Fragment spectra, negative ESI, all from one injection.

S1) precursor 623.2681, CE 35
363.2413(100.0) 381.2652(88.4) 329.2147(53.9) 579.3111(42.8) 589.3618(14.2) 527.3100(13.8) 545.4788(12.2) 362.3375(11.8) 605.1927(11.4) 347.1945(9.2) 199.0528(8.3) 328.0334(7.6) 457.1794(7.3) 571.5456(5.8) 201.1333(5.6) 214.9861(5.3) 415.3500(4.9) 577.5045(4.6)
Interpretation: Tentative formulas, best first: C25H44N4O12P- (64% of fragment height). Eluted at 67.8 min.

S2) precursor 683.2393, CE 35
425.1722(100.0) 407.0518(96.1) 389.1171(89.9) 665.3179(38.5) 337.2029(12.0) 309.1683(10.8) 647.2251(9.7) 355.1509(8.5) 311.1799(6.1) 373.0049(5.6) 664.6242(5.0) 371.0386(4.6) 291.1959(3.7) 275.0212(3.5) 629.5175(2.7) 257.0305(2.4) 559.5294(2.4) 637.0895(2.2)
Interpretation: Tentative formulas, best first: C33H39N4O10S- (75% of fragment height). Eluted at 68.0 min.

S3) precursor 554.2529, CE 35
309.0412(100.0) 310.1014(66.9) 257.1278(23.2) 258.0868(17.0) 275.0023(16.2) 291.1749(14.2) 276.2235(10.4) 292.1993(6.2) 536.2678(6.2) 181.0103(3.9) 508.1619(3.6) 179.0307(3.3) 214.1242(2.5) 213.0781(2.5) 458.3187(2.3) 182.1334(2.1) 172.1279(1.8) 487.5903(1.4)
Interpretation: Tentative formulas, best first: C19H45N3O11PS- (84% of fragment height). Eluted at 69.4 min.

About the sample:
Listed for the study as a whole: Petroselinum crispum, blank sample
Instrument: LTQ-FT (Thermo Fisher Scientific)
This injection: cultivar: Paramount; treatment: cultivation shelf grown, 15N labeled; organism: Petroselinum crispum; tissue: root
Title: LC-MS analysis of parsley
